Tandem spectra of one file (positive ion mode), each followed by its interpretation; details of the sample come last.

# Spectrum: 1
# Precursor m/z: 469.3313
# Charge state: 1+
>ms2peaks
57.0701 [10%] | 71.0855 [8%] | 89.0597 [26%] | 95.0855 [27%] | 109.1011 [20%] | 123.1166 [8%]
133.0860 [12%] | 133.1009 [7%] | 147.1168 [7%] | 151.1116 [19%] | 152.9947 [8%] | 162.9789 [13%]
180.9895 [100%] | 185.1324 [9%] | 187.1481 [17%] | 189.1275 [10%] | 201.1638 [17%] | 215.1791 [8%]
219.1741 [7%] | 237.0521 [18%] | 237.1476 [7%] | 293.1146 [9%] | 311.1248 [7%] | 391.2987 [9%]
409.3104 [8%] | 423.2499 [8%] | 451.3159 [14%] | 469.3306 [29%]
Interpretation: Low-mass fragments fit 151.1116 C10H15O+, 147.1168 C11H15+, 133.1009 C10H13+, 133.0860 C6H13O3+, 123.1166 C9H15+, 109.1011 C8H13+, 95.0855 C7H11+, 89.0597 C4H9O2+, 71.0855 C5H11+, 57.0701 C4H9+. Often a marker: 89.0597 (polyethylene glycol unit); isomers are possible. tR 447 s.

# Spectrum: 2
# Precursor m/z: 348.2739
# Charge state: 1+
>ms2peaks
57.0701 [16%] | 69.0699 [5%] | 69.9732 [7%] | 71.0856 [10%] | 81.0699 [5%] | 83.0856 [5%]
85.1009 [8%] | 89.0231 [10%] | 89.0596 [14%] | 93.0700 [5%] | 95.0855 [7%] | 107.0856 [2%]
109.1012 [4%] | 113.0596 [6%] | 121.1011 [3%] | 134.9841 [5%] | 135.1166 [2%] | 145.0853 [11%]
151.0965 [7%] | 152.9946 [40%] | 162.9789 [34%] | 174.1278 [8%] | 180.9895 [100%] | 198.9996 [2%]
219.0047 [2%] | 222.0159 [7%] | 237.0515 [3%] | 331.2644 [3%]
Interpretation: Low-mass fragments fit 174.1278 C12H16N+, 151.0965 C6H15O4+, 113.0596 C6H9O2+, 95.0855 C7H11+, 89.0596 C4H9O2+, 89.0231 C3H5O3+, 85.1009 C6H13+, 83.0856 C6H11+, 71.0856 C5H11+, 57.0701 C4H9+. tR 447 s.

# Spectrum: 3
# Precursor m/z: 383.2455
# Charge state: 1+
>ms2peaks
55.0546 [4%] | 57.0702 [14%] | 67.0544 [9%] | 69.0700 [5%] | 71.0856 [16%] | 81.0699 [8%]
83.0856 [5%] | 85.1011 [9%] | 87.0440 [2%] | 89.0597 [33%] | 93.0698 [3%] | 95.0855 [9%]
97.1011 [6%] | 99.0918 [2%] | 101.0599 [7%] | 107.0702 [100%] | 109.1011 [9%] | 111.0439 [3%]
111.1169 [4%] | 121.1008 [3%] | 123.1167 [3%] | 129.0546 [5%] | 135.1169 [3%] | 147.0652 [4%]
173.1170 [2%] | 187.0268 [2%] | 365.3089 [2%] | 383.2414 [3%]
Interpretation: Tentatively 2-(2-tetradecoxyethoxy)ethyl hydrogen sulfate, CCCCCCCCCCCCCCOCCOCCOS(=O)(=O)O or a related isomer (C18H38O6S, [M+H]+). Class: Organic sulfuric acids and derivatives. Confidence 0.61. tR 451 s.
Fragment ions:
  55.0546 = C4H7+
  57.0702 = C4H9+
  67.0544 = C5H7+
  69.0700 = C5H9+
  71.0856 = C5H11+
  81.0699 = C6H9+
  83.0856 = C6H11+
  85.1011 = C6H13+
  89.0597 = C4H9O2+
  95.0855 = C7H11+
  97.1011 = C7H13+
  101.0599 = C5H9O2+
  107.0702 = C4H11O3+
  109.1011 = C8H13+
  129.0546 = C6H9O3+
  383.2414 = C18H39O6S+ (precursor)
Structure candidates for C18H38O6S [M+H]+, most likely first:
  2-(2-tetradecoxyethoxy)ethyl hydrogen sulfate, CCCCCCCCCCCCCCOCCOCCOS(=O)(=O)O, p=0.61
  something else, p=0.39

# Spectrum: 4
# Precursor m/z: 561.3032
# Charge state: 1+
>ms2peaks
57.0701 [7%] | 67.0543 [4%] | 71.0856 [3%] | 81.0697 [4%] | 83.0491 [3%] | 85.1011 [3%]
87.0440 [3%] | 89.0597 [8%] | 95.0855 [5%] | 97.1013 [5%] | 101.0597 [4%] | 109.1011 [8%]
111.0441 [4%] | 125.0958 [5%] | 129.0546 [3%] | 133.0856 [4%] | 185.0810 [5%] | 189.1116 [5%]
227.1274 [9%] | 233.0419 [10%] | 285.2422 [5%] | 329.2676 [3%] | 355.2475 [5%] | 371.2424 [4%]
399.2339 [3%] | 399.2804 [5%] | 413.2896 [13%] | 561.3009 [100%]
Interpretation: Low-mass fragments fit 133.0856 C6H13O3+, 129.0546 C6H9O3+, 125.0958 C8H13O+, 111.0441 C6H7O2+, 109.1011 C8H13+, 101.0597 C5H9O2+, 97.1013 C7H13+, 95.0855 C7H11+, 89.0597 C4H9O2+, 87.0440 C4H7O2+, 85.1011 C6H13+, 83.0491 C5H7O+, 81.0697 C6H9+, 71.0856 C5H11+, 67.0543 C5H7+, 57.0701 C4H9+. Often a marker: 133.0856 (polyethylene glycol unit), 89.0597 (polyethylene glycol unit); isomers are possible. Tentative formulas, best first: C29H46NaO9+ 0.14. tR 453 s.

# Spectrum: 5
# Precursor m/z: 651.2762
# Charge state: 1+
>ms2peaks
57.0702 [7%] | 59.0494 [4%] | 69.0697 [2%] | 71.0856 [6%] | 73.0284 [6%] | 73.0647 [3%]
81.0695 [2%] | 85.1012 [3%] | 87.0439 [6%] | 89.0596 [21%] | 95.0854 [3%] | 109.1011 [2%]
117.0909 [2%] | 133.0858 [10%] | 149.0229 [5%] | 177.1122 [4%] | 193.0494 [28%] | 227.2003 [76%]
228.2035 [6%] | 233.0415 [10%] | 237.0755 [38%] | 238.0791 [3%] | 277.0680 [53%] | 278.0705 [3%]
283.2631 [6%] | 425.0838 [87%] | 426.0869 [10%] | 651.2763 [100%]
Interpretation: Low-mass fragments fit 133.0858 C6H13O3+, 89.0596 C4H9O2+, 87.0439 C4H7O2+, 73.0284 C3H5O2+, 71.0856 C5H11+, 57.0702 C4H9+. Often a marker: 89.0596 (polyethylene glycol unit); isomers are possible. Tentative formulas, best first: C29H48O14P+ 0.17; C34H44NaO11+ 0.14. tR 484 s.

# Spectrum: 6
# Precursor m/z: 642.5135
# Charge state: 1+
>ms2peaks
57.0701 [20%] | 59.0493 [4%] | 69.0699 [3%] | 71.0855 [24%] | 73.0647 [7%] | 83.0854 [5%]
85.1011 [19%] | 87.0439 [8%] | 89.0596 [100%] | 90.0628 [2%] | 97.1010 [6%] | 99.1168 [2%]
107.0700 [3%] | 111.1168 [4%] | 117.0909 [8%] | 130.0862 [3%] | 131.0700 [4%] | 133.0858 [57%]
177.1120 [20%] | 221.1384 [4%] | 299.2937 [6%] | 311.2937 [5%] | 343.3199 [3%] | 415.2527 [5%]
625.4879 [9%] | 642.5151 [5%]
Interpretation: Tentatively CCCCCCCCCCCCCCCOCCOCCOCCOCCOCCOCCOCCOCCOCCO or a related isomer (C33H68O10, [M+NH4]+). Confidence 0.50. tR 503 s.
Fragment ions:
  57.0701 = C4H9+
  59.0493 = C3H7O+
  71.0855 = C5H11+
  73.0647 = C4H9O+
  83.0854 = C6H11+
  85.1011 = C6H13+
  87.0439 = C4H7O2+
  89.0596 = C4H9O2+
  97.1010 = C7H13+
  117.0909 = C6H13O2+
  131.0700 = C6H11O3+
  133.0858 = C6H13O3+
  177.1120 = C8H17O4+
  221.1384 = C10H21O5+
  299.2937 = C19H39O2+
  311.2937 = C20H39O2+
  415.2527 = C18H39O10+
  625.4879 = C33H69O10+ (loss of NH3)
  642.5151 = C33H72NO10+ (precursor)
Structure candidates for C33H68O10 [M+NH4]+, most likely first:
  CCCCCCCCCCCCCCCOCCOCCOCCOCCOCCOCCOCCOCCOCCO, p=0.50
  something else, p=0.50

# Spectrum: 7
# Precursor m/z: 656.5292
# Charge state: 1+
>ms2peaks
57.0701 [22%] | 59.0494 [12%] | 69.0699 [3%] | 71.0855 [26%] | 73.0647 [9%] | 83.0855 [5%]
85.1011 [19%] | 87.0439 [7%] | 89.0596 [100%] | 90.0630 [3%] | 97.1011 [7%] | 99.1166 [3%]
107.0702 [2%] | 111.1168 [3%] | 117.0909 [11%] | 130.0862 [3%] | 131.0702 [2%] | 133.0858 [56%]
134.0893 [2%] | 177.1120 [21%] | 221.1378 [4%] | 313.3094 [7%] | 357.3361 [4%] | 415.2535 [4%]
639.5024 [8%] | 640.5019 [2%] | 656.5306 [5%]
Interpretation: Tentatively CCCCCCCCCCCCCCCCOCCOCCOCCOCCOCCOCCOCCOCCOCCO or a related isomer (C34H70O10, [M+NH4]+). Confidence 0.70. tR 523 s.
Fragment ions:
  57.0701 = C4H9+
  59.0494 = C3H7O+
  71.0855 = C5H11+
  73.0647 = C4H9O+
  83.0855 = C6H11+
  85.1011 = C6H13+
  87.0439 = C4H7O2+
  97.1011 = C7H13+
  117.0909 = C6H13O2+
  313.3094 = C20H41O2+
  415.2535 = C18H39O10+
  639.5024 = C34H71O10+ (loss of NH3)
  656.5306 = C34H74NO10+ (precursor)
Structure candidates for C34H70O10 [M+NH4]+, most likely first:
  CCCCCCCCCCCCCCCCOCCOCCOCCOCCOCCOCCOCCOCCOCCO, p=0.70
  something else, p=0.30

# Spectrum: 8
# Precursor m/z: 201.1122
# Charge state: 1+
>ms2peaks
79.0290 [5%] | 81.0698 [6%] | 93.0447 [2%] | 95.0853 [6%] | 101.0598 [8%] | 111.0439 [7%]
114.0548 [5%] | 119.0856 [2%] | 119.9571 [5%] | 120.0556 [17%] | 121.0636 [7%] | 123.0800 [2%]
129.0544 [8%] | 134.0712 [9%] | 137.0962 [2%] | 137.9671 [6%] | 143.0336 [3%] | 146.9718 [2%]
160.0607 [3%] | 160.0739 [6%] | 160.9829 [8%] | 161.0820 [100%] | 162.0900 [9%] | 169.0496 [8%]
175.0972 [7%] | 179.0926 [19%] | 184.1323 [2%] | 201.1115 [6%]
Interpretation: Ion formula probably C10H17O4+. This spectrum alone may not be enough to confirm it. tR 540 s.

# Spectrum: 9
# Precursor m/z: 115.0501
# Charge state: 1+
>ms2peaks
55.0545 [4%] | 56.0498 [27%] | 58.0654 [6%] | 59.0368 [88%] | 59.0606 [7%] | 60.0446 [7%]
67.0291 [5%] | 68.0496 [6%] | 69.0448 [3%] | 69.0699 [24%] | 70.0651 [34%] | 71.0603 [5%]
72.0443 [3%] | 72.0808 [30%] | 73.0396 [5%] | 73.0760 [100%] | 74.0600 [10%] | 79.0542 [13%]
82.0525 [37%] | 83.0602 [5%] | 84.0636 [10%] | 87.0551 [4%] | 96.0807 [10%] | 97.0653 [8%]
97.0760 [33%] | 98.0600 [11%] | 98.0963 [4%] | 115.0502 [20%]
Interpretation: Ion formula probably C4H7N2O2+. tR 559 s.

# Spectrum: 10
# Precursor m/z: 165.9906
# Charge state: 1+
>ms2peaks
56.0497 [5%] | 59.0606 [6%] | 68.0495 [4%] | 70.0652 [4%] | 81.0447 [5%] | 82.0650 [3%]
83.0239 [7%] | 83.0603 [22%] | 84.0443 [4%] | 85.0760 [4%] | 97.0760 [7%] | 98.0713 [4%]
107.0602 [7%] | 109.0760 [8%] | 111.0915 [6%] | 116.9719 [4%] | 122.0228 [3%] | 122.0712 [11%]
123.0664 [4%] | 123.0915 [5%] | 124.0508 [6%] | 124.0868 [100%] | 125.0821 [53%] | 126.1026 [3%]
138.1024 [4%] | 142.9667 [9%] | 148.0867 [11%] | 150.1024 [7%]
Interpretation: Unassigned. tR 562 s.

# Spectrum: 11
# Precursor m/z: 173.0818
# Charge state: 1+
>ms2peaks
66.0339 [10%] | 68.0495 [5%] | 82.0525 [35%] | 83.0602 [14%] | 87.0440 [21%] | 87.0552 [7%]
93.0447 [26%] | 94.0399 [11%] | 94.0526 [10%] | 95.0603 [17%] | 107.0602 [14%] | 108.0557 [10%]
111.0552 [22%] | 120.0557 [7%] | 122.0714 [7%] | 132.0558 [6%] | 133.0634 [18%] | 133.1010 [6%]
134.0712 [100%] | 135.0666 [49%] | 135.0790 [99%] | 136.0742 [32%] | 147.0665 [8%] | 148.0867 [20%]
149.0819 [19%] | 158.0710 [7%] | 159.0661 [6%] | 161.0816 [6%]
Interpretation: Ion C9H9N4+, likely [M+H]+ of C9H8N4; structure open. A better scan would help confirm this. Confidence 0.75. tR 573 s.
Fragment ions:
  66.0339 = C4H4N+ (loss of C5H5N3)
  68.0495 = C4H6N+ (loss of C5H3N3)
  93.0447 = C5H5N2+ (loss of C4H4N2)
  94.0399 = C4H4N3+ (loss of C5H5N)
  94.0526 = C5H6N2+•
  95.0603 = C5H7N2+ (loss of C4H2N2)
  107.0602 = C6H7N2+ (loss of C3H2N2)
  108.0557 = C5H6N3+ (loss of C4H3N)
  120.0557 = C6H6N3+ (loss of C3H3N)
  132.0558 = C7H6N3+ (loss of C2H3N)
  133.0634 = C7H7N3+•
  134.0712 = C7H8N3+ (loss of C2HN)
  135.0666 = C6H7N4+ (loss of C3H2)
  147.0665 = C7H7N4+ (loss of C2H2)
  159.0661 = C8H7N4+ (loss of CH2)

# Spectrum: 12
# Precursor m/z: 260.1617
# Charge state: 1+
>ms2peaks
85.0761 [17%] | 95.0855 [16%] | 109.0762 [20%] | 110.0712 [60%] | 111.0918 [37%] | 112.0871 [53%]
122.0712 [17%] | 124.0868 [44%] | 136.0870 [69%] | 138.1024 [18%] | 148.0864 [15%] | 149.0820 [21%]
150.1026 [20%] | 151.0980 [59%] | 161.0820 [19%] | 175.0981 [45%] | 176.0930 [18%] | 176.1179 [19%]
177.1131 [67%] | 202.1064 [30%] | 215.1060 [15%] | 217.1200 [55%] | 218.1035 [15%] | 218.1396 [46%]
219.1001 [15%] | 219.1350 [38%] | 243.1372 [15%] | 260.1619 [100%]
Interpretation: Ion formula probably C12H18N7+. Another ion of the same compound would help confirm this. Confidence 0.90. tR 574 s.
Fragment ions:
  85.0761 = C4H9N2+ (loss of C8H9N5)
  95.0855 = C7H11+ (loss of C5H7N7)
  109.0762 = C6H9N2+ (loss of C6H9N5)
  110.0712 = C5H8N3+ (loss of C7H10N4)
  111.0918 = C6H11N2+ (loss of C6H7N5)
  112.0871 = C5H10N3+ (loss of C7H8N4)
  122.0712 = C6H8N3+ (loss of C6H10N4)
  124.0868 = C6H10N3+ (loss of C6H8N4)
  136.0870 = C7H10N3+ (loss of C5H8N4)
  138.1024 = C7H12N3+ (loss of C5H6N4)
  148.0864 = C8H10N3+ (loss of C4H8N4)
  149.0820 = C7H9N4+ (loss of C5H9N3)
  150.1026 = C8H12N3+ (loss of C4H6N4)
  151.0980 = C7H11N4+ (loss of C5H7N3)
  161.0820 = C8H9N4+ (loss of C4H9N3)
  175.0981 = C9H11N4+ (loss of C3H7N3)
  176.0930 = C8H10N5+ (loss of C4H8N2)
  176.1179 = C10H14N3+ (loss of C2H4N4)
  217.1200 = C10H13N6+ (loss of C2H5N)
  218.1396 = C11H16N5+ (loss of CH2N2)
  219.1350 = C10H15N6+ (loss of C2H3N)
  260.1619 = C12H18N7+ (precursor)

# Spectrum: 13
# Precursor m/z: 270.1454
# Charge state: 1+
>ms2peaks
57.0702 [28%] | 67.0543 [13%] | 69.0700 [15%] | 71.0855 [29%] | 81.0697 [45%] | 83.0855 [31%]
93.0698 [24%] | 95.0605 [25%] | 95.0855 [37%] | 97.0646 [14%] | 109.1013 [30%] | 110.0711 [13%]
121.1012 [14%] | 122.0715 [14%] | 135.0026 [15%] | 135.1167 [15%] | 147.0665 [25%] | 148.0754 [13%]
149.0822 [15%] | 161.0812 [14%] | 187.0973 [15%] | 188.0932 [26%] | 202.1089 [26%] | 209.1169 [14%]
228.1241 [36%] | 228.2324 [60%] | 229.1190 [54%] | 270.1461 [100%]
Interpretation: Low-mass fragments fit 149.0822 C7H9N4+, 147.0665 C7H7N4+, 135.1167 C10H15+, 122.0715 C6H8N3+, 121.1012 C9H13+, 110.0711 C5H8N3+, 109.1013 C8H13+, 97.0646 C6H9O+, 95.0855 C7H11+, 95.0605 C5H7N2+, 93.0698 C7H9+, 83.0855 C6H11+, 81.0697 C6H9+, 71.0855 C5H11+, 69.0700 C5H9+, 67.0543 C5H7+, 57.0702 C4H9+. Often a marker: 110.0711 (histidine immonium); isomers are possible. tR 577 s.

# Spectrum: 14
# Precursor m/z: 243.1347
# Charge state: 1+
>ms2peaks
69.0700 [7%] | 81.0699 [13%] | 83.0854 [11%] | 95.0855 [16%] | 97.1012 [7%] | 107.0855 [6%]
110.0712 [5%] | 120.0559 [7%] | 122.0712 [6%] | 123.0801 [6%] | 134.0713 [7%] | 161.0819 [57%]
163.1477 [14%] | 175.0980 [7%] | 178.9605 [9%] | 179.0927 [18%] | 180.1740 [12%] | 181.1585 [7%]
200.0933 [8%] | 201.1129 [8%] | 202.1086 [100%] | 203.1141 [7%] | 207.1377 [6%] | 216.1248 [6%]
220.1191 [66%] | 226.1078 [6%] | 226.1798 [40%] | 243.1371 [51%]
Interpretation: Low-mass fragments fit 163.1477 C12H19+, 161.0819 C8H9N4+, 134.0713 C7H8N3+, 123.0801 C8H11O+, 122.0712 C6H8N3+, 120.0559 C6H6N3+, 110.0712 C5H8N3+, 107.0855 C8H11+, 97.1012 C7H13+, 95.0855 C7H11+, 83.0854 C6H11+, 81.0699 C6H9+, 69.0700 C5H9+. tR 579 s.

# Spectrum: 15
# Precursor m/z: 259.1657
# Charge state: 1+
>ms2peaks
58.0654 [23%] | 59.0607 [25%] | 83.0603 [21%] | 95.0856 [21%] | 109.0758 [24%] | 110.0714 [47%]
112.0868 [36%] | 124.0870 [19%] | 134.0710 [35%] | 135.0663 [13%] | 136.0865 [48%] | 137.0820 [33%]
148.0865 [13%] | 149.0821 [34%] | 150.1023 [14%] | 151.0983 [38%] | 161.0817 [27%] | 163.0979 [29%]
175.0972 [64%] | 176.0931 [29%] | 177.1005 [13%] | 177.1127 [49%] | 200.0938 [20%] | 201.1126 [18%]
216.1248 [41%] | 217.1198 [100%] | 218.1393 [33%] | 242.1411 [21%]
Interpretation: Neutral losses: C3H6 to 217.1198. Low-mass fragments fit 163.0979 C8H11N4+, 161.0817 C8H9N4+, 150.1023 C8H12N3+, 149.0821 C7H9N4+, 148.0865 C8H10N3+, 137.0820 C6H9N4+, 136.0865 C7H10N3+, 135.0663 C6H7N4+, 134.0710 C7H8N3+, 124.0870 C6H10N3+, 112.0868 C5H10N3+, 110.0714 C5H8N3+, 109.0758 C6H9N2+, 95.0856 C7H11+, 83.0603 C4H7N2+, 59.0607 C2H7N2+, 58.0654 C3H8N+. Often a marker: 110.0714 (histidine immonium); isomers are possible. tR 581 s.

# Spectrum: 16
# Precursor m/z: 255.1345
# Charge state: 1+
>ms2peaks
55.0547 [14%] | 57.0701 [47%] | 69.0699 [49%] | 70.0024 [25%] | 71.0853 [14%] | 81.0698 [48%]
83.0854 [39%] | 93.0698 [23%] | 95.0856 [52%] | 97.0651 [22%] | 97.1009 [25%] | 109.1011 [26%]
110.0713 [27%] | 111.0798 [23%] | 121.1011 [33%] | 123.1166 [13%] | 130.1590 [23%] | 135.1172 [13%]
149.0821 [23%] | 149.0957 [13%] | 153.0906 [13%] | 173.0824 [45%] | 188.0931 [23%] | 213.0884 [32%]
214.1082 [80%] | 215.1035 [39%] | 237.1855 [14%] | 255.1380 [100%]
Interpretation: Neutral losses: C3H6 to 213.0884. Low-mass fragments fit 173.0824 C9H9N4+, 149.0957 C10H13O+, 149.0821 C7H9N4+, 135.1172 C10H15+, 123.1166 C9H15+, 121.1011 C9H13+, 110.0713 C5H8N3+, 109.1011 C8H13+, 97.1009 C7H13+, 97.0651 C6H9O+, 95.0856 C7H11+, 93.0698 C7H9+, 83.0854 C6H11+, 81.0698 C6H9+, 71.0853 C5H11+, 69.0699 C5H9+, 57.0701 C4H9+, 55.0547 C4H7+. Often a marker: 110.0713 (histidine immonium); isomers are possible. tR 584 s.

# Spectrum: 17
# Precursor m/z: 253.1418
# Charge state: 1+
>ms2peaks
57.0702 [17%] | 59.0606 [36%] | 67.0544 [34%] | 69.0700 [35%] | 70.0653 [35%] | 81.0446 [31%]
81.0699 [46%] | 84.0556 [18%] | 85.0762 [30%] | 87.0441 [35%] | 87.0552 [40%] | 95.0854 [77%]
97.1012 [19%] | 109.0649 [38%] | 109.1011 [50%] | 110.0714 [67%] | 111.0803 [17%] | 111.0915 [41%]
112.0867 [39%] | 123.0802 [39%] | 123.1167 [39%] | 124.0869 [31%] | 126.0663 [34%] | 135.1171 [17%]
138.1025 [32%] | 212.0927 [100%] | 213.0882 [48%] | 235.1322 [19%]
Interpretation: Neutral losses: H2O to 235.1322. Low-mass fragments fit 138.1025 C7H12N3+, 135.1171 C10H15+, 126.0663 C5H8N3O+, 124.0869 C6H10N3+, 123.1167 C9H15+, 123.0802 C8H11O+, 112.0867 C5H10N3+, 111.0915 C6H11N2+, 111.0803 C7H11O+, 110.0714 C5H8N3+, 109.1011 C8H13+, 109.0649 C7H9O+, 97.1012 C7H13+, 95.0854 C7H11+, 87.0552 C3H7N2O+, 87.0441 C4H7O2+, 85.0762 C4H9N2+, 84.0556 C3H6N3+, 81.0699 C6H9+, 81.0446 C4H5N2+, 70.0653 C4H8N+, 69.0700 C5H9+, 67.0544 C5H7+, 59.0606 C2H7N2+, 57.0702 C4H9+. Often a marker: 110.0714 (histidine immonium), 70.0653 (proline immonium); isomers are possible. tR 595 s.

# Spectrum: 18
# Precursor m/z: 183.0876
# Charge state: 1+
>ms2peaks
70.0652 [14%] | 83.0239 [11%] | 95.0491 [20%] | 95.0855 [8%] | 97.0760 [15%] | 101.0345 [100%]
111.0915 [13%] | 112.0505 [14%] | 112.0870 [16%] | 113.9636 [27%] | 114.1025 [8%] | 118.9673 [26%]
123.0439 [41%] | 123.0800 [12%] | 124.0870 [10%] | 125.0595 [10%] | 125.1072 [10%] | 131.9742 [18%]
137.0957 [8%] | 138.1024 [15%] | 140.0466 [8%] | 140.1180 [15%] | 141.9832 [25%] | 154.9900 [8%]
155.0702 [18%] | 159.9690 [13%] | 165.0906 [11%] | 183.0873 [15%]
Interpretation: Ion formula probably C7H11N4O2+. Possibly formed in the source. tR 598 s.

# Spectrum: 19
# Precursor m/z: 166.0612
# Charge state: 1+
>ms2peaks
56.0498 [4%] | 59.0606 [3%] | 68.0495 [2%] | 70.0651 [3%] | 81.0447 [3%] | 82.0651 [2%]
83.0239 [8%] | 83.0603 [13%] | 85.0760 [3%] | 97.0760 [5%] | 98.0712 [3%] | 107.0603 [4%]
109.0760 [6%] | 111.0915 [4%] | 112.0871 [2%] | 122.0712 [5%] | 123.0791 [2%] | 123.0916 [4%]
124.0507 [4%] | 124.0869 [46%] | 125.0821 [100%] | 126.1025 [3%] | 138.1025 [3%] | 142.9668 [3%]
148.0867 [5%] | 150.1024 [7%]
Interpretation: Low-mass fragments fit 83.0603 C4H7N2+, 83.0239 C3H3N2O+. tR 623 s.

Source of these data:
Source given for the study: built environment
MS platform: Q Exactive
Extract: 50% ethanol
Material: wood surface swab
Method: C18 positive ESI Q Exactive Plus
Surface location: stair_handrail
Setting: research building
Title: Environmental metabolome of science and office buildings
